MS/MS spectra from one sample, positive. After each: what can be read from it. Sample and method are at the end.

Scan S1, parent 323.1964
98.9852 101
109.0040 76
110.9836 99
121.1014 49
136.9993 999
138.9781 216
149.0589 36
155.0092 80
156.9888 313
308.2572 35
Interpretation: Tentative composition C15H32O5P+. (p = 0.74). RT 392 s.
Fragment ions: 155.0092: C3H8O5P+; 138.9781: C2H4O5P+; 136.9993: C3H6O4P+; 121.1014: C9H13+; 110.9836: CH4O4P+; 109.0040: C2H6O3P+; 98.9852: H4O4P+
Ranked candidates for C15H31O5P [M+H]+: butyl 3-dibutoxyphosphorylpropanoate, CCCCOC(=O)CCP(=O)(OCCCC)OCCCC (35%); butyl 2-dibutoxyphosphorylpropanoate, CCCCOC(=O)C(C)P(=O)(OCCCC)OCCCC (7%); none of these (58%)

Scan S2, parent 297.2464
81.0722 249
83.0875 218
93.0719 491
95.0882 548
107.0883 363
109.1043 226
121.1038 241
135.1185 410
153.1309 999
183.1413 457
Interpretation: Composition C18H33O3+; not identified further. This scan alone may not settle the call. Some main peaks are unassigned, so the spectrum may be mixed. RT 426 s.

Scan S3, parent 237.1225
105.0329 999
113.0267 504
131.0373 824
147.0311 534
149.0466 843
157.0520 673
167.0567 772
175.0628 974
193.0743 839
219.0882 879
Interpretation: Tentative formulas, best first: C12H17N2O3+, score 0.42. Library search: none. RT 401 s.

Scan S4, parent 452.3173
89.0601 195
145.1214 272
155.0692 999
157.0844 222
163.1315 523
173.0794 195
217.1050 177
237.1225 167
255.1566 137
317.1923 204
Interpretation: Likely Bis[2-(2-butoxyethoxy)ethyl] hexandioate, CCCCOCCOCCOC(=O)CCCCC(=O)OCCOCCOCCCC or a close isomer (C22H42O8, [M+NH4]+). This scan alone may not settle the call. (p = 0.79). RT 399 s.
Fragment ions: 173.0794: C8H13O4+; 163.1315: C8H19O3+; 155.0692: C8H11O3+; 145.1214: C8H17O2+; 89.0601: C4H9O2+
Ranked candidates for C22H42O8 [M+NH4]+: Bis[2-(2-butoxyethoxy)ethyl] hexandioate, CCCCOCCOCCOC(=O)CCCCC(=O)OCCOCCOCCCC (42%); bis[2-[2-(2-methylpropoxy)ethoxy]ethyl] hexanedioate, CC(C)COCCOCCOC(=O)CCCCC(=O)OCCOCCOCC(C)C (7%); bis[2-(2-butoxyethoxy)ethyl] 2-propylpropanedioate, CCCCOCCOCCOC(=O)C(CCC)C(=O)OCCOCCOCCCC (4%); none of these (47%)

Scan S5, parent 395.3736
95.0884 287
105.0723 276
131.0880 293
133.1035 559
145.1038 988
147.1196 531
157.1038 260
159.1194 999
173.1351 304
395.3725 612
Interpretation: No formula scored well. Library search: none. RT 471 s.

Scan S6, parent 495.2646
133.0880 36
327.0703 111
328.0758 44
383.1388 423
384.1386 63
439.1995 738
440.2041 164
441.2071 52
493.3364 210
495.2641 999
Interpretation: Tentatively tris(4-tert-butylphenyl) phosphate, CC(C)(C)c1ccc(OP(=O)(Oc2ccc(C(C)(C)C)cc2)Oc2ccc(C(C)(C)C)cc2)cc1 (C30H39O4P, [M+H]+). Class: Organic phosphoric acids and derivatives. This scan alone may not settle the call. (p = 0.56). RT 476 s.
Fragment ions: 495.2641: C30H40O4P+ (precursor); 439.1995: C26H32O4P+ (C4H8 lost); 383.1388: C22H24O4P+
Ranked candidates for C30H39O4P [M+H]+: tris(4-tert-butylphenyl) phosphate, CC(C)(C)c1ccc(OP(=O)(Oc2ccc(C(C)(C)C)cc2)Oc2ccc(C(C)(C)C)cc2)cc1 (56%); Tris(tert-butylphenyl) phosphate, CC(C)(C)c1ccccc1OP(=O)(Oc1ccccc1C(C)(C)C)Oc1ccccc1C(C)(C)C (3%); tris(3-tert-butylphenyl) phosphate, CC(C)(C)c1cccc(OP(=O)(Oc2cccc(C(C)(C)C)c2)Oc2cccc(C(C)(C)C)c2)c1 (3%); none of these (38%)

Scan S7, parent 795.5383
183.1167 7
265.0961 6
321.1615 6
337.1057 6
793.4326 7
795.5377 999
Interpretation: Tentatively CC(O)COC(C)COC(C)COC(C)COC(C)COC(C)COC(C)COC(C)COC(C)COC(C)COC(C)COC(C)COC(C)CO (C39H80O14, [M+Na]+). Class: Organooxygen compounds. Another ion of the same compound would help confirm this. (p = 0.54). RT 392 s.

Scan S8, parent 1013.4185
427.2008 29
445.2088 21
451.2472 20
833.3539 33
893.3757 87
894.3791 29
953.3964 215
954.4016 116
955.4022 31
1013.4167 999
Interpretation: Mass differences fit C2H4O2 to 953.3964, C6H12O6 to 833.3539. No formula scored well. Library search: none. RT 367 s.

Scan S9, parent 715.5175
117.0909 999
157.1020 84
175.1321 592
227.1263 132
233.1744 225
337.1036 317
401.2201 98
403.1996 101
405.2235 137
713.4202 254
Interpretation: Tentatively PPG (12), CC(O)COC(C)COC(C)COC(C)COC(C)COC(C)COC(C)COC(C)COC(C)COC(C)COC(C)COC(C)CO or a related isomer (C36H74O13, [M+H]+). (p = 0.52). RT 375 s.
Fragment ions: 233.1744: C12H25O4+; 227.1263: C12H19O4+; 175.1321: C9H19O3+; 157.1020: C12H13+; 117.0909: C6H13O2+
Ranked candidates for C36H74O13 [M+H]+: PPG (12), CC(O)COC(C)COC(C)COC(C)COC(C)COC(C)COC(C)COC(C)COC(C)COC(C)COC(C)COC(C)CO (37%); none of these (63%)

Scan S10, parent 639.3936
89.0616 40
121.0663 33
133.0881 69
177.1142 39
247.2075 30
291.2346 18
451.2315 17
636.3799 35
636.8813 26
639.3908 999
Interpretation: Low-mass fragments fit 89.0616 C4H9O2+. Commonly read as 89.0616 (polyethylene glycol unit), though other structures fit. No formula scored well. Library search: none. RT 424 s.

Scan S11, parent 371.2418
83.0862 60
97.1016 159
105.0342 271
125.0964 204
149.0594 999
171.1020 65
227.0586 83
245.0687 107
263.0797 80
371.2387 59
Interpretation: Low-mass fragments fit 97.1016 C7H13+, 83.0862 C6H11+. No formula scored well. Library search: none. RT 371 s.

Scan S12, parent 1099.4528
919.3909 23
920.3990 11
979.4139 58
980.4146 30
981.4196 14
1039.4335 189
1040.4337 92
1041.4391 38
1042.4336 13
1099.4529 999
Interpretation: Mass differences fit C2H4O2 to 1039.4335, C6H12O6 to 919.3909. No formula scored well. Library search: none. RT 371 s.

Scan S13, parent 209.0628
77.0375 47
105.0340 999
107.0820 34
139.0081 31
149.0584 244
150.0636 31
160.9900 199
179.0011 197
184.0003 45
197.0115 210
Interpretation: Possibly a dimer of the ion at 105.0340. Tentative formulas, best first: C11H13O2S+, score 0.45. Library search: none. RT 398 s.

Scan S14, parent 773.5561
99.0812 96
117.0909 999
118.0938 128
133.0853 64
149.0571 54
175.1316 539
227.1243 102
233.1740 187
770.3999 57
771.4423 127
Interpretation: Tentatively CC(O)COC(C)COC(C)COC(C)COC(C)COC(C)COC(C)COC(C)COC(C)COC(C)COC(C)COC(C)COC(C)CO (C39H80O14, [M+H]+). Class: Organooxygen compounds. This scan alone may not settle the call. (p = 0.54). RT 393 s.
Fragment ions: 233.1740: C12H25O4+; 175.1316: C9H19O3+; 133.0853: C6H13O3+; 117.0909: C6H13O2+; 99.0812: C6H11O+
Ranked candidates for C39H80O14 [M+H]+: CC(O)COC(C)COC(C)COC(C)COC(C)COC(C)COC(C)COC(C)COC(C)COC(C)COC(C)COC(C)COC(C)CO (54%); none of these (46%)

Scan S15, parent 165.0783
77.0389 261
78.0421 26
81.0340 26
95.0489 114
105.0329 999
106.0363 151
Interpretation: Tentative formulas, best first: C7H9N4O+, score 0.30. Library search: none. RT 407 s.

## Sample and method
Mass spectrometer: maXis
Study design: Test of swab sampling for the International Space Station project. Swabs were loaded at different dose levels and compared with transfer controls, plate blanks and pooled QC samples.
Material: swab
Dataset: International Space Station Swab Testing - Maxis
Tags: International Space Station, ISS, Swabs, Test
MassIVE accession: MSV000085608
